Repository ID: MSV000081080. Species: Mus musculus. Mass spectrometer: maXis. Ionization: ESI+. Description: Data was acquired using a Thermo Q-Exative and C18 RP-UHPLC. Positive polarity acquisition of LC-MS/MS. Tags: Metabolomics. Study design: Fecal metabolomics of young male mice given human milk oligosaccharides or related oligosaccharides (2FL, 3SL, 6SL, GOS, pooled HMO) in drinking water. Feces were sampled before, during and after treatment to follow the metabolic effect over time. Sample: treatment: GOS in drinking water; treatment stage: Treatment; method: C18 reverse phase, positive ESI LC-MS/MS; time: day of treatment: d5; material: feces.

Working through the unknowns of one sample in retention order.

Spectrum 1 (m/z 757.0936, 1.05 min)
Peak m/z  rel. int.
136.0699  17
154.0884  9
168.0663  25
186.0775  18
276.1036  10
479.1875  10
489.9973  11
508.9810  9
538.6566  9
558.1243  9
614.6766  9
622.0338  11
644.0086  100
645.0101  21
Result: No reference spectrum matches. No formula scored well. Small ions: 168.0663 C8H10NO3+.

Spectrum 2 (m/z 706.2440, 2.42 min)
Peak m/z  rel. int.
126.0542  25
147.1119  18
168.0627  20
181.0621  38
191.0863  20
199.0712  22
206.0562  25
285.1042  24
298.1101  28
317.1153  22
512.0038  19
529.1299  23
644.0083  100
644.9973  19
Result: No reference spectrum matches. No formula scored well. Small ions: 147.1119 C6H15N2O2+.

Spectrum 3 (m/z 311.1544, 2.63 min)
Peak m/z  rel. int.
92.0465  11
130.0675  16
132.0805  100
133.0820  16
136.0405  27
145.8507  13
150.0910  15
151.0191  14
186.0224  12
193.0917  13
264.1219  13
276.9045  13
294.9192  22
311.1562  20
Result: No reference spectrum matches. No formula scored well. Small ions: 132.0805 C9H10N+.

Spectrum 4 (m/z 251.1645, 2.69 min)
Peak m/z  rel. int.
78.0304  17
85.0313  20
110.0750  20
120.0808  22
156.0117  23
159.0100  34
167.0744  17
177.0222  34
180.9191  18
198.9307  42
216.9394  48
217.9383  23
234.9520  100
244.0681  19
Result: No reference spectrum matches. No formula scored well.

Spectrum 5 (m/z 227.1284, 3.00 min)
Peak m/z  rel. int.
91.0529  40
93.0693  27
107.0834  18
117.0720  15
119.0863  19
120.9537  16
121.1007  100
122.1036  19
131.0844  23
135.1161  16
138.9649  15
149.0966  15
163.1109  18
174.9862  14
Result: Ion formula probably C12H19O4+.

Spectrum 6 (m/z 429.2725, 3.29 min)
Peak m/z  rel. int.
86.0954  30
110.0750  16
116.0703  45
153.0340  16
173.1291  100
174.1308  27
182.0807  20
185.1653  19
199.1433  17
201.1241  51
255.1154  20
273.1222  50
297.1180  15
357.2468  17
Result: Ion formula probably C20H37N4O6+. This scan alone may not settle the call. Estimated probability 0.77.
Peaks:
  116.0703 = C5H10NO2+
  173.1291 = C8H17N2O2+
  182.0807 = C9H12NO3+
  185.1653 = C10H21N2O+
  199.1433 = C10H19N2O2+
  201.1241 = C9H17N2O3+
  273.1222 = C12H19NO6+•

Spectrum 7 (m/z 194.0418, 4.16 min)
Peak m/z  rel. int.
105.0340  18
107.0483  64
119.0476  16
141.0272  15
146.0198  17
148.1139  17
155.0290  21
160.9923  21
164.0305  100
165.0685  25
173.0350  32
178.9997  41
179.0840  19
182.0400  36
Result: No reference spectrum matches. No formula scored well. Losses from the precursor: CH2O to 164.0305.

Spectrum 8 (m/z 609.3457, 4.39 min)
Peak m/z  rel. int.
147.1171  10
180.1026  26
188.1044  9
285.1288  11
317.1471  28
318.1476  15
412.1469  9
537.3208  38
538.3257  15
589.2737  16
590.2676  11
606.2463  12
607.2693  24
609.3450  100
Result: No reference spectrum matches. No formula scored well. Small ions: 147.1171 C11H15+.

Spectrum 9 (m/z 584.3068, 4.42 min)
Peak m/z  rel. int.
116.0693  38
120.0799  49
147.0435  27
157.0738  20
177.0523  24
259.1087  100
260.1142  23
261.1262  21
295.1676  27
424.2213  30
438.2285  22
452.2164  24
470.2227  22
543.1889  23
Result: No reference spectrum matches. No formula scored well. Small ions: 120.0799 C8H10N+.

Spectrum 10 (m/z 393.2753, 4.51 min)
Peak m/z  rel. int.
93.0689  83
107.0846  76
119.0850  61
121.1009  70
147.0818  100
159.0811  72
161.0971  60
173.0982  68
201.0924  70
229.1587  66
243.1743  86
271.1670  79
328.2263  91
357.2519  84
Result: Ion formula probably C22H37N2O4+. This scan alone may not settle the call.

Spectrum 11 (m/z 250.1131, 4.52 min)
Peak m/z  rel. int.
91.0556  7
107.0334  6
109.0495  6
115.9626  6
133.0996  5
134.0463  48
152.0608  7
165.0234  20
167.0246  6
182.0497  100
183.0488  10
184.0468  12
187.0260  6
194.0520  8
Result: Ion C11H16N5S+, likely [M+H]+ of C11H15N5S; structure open. This scan alone may not settle the call. Estimated probability 0.71.
Peaks:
  134.0463 = C5H4N5+
  165.0234 = C6H5N4S+ (C5H11N lost)
  182.0497 = C6H8N5S+ (C5H8 lost)
Chance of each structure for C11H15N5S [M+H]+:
  N-(3-methylbut-2-enyl)-2-methylsulfanyl-7H-purin-6-amine, CSc1nc(NCC=C(C)C)c2[nH]cnc2n1, p=25%
  N-(3-methylbut-3-enyl)-2-methylsulfanyl-7H-purin-6-amine, C=C(C)CCNc1nc(SC)nc2nc[nH]c12, p=3%
  something else, p=72%

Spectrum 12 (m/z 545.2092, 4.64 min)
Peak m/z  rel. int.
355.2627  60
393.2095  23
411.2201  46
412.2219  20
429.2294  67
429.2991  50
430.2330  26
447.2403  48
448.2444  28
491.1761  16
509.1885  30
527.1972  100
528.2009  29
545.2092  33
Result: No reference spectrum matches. Ranked ion formulas (unconfirmed): C23H37N4O7S2+ (score 0.09, explains 72%). Losses from the precursor: H2O to 527.1972, 2 H2O to 509.1885, 3 H2O to 491.1761.

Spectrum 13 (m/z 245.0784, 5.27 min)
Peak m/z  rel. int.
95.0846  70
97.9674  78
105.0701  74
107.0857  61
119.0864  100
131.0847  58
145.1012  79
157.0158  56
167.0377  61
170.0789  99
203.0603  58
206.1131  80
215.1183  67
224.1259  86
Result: Ion formula probably C12H14NaO4+. Much of the strong signal is not assigned to this ion.

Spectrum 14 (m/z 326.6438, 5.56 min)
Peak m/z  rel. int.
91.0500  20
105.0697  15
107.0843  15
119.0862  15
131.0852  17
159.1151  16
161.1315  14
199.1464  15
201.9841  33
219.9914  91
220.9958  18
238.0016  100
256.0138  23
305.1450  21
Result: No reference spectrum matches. No formula scored well. Small ions: 119.0862 C9H11+, 105.0697 C8H9+.

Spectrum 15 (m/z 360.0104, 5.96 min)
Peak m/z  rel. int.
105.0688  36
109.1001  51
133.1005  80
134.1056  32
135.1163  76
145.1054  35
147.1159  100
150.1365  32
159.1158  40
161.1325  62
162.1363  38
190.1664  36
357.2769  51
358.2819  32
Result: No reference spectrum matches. No formula scored well. Small ions: 147.1159 C11H15+, 135.1163 C10H15+, 133.1005 C10H13+.
